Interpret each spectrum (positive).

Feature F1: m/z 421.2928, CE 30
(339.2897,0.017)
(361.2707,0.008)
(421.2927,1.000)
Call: Losses from the precursor: C2H4O2 to 361.2707. Ion formula probably C23H42NaO5+. RT 3.1 min.

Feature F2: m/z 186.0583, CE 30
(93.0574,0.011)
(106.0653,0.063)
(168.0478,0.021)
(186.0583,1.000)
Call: Losses from the precursor: H2O to 168.0478. Ion formula probably C8H12NO2S+. This spectrum alone may not be enough to confirm it. (p = 0.73). RT 3.2 min.

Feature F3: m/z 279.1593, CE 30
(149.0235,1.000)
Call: [M+H]+ of C16H22O4; a weak lead is Dibutyl phthalate, CCCCOC(=O)c1ccccc1C(=O)OCCCC or something close to it. (p = 0.62). RT 3.2 min.
Ranked candidates for C16H22O4 [M+H]+: Dibutyl phthalate, CCCCOC(=O)c1ccccc1C(=O)OCCCC: 0.48; Diisobutyl phthalate, CC(C)COC(=O)c1ccccc1C(=O)OCC(C)C: 0.06; Octyl hydrogen phthalate, CCCCCCCCOC(=O)c1ccccc1C(=O)O: 0.06; not listed: 0.40

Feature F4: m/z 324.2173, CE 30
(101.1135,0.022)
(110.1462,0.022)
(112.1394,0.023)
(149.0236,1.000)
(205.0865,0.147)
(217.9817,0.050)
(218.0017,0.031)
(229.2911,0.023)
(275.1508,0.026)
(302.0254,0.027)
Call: C18H30NO4+; most likely C18H26O4 as [M+NH4]+. No structure assigned. (p = 0.70). RT 3.2 min.

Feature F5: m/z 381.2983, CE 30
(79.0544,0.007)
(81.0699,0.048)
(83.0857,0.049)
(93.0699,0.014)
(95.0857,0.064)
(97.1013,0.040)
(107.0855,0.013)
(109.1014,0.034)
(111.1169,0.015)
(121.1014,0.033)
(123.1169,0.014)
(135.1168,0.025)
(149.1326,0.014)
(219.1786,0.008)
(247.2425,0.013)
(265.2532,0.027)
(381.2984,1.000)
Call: A weak lead: MG 18:0, C21H42O4, [M+Na]+. This ion alone may not settle the call. (p = 0.68). RT 3.2 min.

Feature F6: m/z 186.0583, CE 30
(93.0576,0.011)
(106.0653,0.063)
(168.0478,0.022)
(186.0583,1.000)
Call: Losses from the precursor: H2O to 168.0478. Ion formula probably C8H12NO2S+. This spectrum alone may not be enough to confirm it. (p = 0.73). RT 3.2 min.

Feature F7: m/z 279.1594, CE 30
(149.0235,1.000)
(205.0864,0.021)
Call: [M+H]+ of C16H22O4; a weak lead is Dibutyl phthalate, CCCCOC(=O)c1ccccc1C(=O)OCCCC or something close to it. (p = 0.63). RT 3.2 min.
Ranked candidates for C16H22O4 [M+H]+: Dibutyl phthalate, CCCCOC(=O)c1ccccc1C(=O)OCCCC: 0.48; Diisobutyl phthalate, CC(C)COC(=O)c1ccccc1C(=O)OCC(C)C: 0.07; Octyl hydrogen phthalate, CCCCCCCCOC(=O)c1ccccc1C(=O)O: 0.06; Butyl isobutyl phthalate, CCCCOC(=O)c1ccccc1C(=O)OCC(C)C: 0.03; not listed: 0.36

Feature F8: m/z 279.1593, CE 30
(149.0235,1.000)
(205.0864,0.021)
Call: [M+H]+ of C16H22O4; a weak lead is Dibutyl phthalate, CCCCOC(=O)c1ccccc1C(=O)OCCCC or something close to it. (p = 0.61). RT 3.2 min.
Ranked candidates for C16H22O4 [M+H]+: Dibutyl phthalate, CCCCOC(=O)c1ccccc1C(=O)OCCCC: 0.48; Diisobutyl phthalate, CC(C)COC(=O)c1ccccc1C(=O)OCC(C)C: 0.06; Octyl hydrogen phthalate, CCCCCCCCOC(=O)c1ccccc1C(=O)O: 0.06; Butyl isobutyl phthalate, CCCCOC(=O)c1ccccc1C(=O)OCC(C)C: 0.03; not listed: 0.37

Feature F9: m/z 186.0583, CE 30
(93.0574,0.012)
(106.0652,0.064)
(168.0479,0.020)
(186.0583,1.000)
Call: Losses from the precursor: H2O to 168.0479. Ion formula probably C8H12NO2S+. This spectrum alone may not be enough to confirm it. (p = 0.58). RT 3.2 min.

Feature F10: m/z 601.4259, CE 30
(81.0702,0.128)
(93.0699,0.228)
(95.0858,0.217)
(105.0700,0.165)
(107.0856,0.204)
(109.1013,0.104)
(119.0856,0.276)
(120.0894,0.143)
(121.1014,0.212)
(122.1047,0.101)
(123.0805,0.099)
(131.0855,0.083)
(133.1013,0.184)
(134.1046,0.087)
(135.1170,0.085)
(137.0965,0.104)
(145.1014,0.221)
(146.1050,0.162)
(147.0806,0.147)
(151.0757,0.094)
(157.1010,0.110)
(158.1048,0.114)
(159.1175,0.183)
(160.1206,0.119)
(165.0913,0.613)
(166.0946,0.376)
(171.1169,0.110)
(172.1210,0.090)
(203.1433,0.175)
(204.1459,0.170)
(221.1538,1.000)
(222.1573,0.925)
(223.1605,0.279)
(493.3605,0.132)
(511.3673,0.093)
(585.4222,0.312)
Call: Ion formula C40H57O4+; adduct and structure open. A better scan would help confirm this. (p = 0.97). RT 3.3 min.

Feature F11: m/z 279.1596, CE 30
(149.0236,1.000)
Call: [M+H]+ of C16H22O4; a weak lead is Dibutyl phthalate, CCCCOC(=O)c1ccccc1C(=O)OCCCC or something close to it. Likely class: Benzene and substituted derivatives. (p = 0.63). RT 3.3 min.
Ranked candidates for C16H22O4 [M+H]+: Dibutyl phthalate, CCCCOC(=O)c1ccccc1C(=O)OCCCC: 0.48; Diisobutyl phthalate, CC(C)COC(=O)c1ccccc1C(=O)OCC(C)C: 0.07; Octyl hydrogen phthalate, CCCCCCCCOC(=O)c1ccccc1C(=O)O: 0.06; not listed: 0.39

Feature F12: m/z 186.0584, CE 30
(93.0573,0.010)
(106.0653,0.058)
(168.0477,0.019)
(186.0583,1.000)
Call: Losses from the precursor: H2O to 168.0477. Ion formula probably C8H12NO2S+. This spectrum alone may not be enough to confirm it. (p = 0.78). RT 3.3 min.

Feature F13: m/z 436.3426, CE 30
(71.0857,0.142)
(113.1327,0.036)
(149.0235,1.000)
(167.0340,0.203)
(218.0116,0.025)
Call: C26H46NO4+; most likely C26H42O4 as [M+NH4]+. No structure assigned. (p = 0.93). RT 3.3 min.
Ranked candidates for C26H42O4 [M+NH4]+: Dinonyl phthalate, CCCCCCCCCOC(=O)c1ccccc1C(=O)OCCCCCCCCC: 0.11; Octyl decyl phthalate, CCCCCCCCCCOC(=O)c1ccccc1C(=O)OCCCCCCCC: 0.05; 1-O-heptyl 2-O-undecyl benzene-1,2-dicarboxylate, CCCCCCCCCCCOC(=O)c1ccccc1C(=O)OCCCCCCC: 0.04; bis(2-ethylheptyl) benzene-1,2-dicarboxylate, CCCCCC(CC)COC(=O)c1ccccc1C(=O)OCC(CC)CCCCC: 0.03; not listed: 0.77

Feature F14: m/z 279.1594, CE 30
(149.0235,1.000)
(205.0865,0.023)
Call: [M+H]+ of C16H22O4; a weak lead is Dibutyl phthalate, CCCCOC(=O)c1ccccc1C(=O)OCCCC or something close to it. (p = 0.63). RT 3.3 min.
Ranked candidates for C16H22O4 [M+H]+: Dibutyl phthalate, CCCCOC(=O)c1ccccc1C(=O)OCCCC: 0.48; Diisobutyl phthalate, CC(C)COC(=O)c1ccccc1C(=O)OCC(C)C: 0.07; Octyl hydrogen phthalate, CCCCCCCCOC(=O)c1ccccc1C(=O)O: 0.06; Butyl isobutyl phthalate, CCCCOC(=O)c1ccccc1C(=O)OCC(C)C: 0.03; not listed: 0.36

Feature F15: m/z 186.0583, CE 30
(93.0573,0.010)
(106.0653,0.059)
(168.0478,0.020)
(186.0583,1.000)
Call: Losses from the precursor: H2O to 168.0478. Ion formula probably C8H12NO2S+. This spectrum alone may not be enough to confirm it. (p = 0.73). RT 3.3 min.

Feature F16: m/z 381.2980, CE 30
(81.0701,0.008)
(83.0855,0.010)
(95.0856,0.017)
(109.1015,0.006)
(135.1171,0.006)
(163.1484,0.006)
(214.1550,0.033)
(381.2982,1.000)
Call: Ion formula C21H42NaO4+; adduct and structure open. This ion alone may not settle the call. (p = 0.98). RT 3.3 min.

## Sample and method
Organism: Arabidopsis thaliana
Acquired on: Thermo Q Exactive HF hybrid Orbitrap
This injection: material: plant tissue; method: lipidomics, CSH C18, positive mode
Project: Arabidopsis Nit1 knockout metabolomics
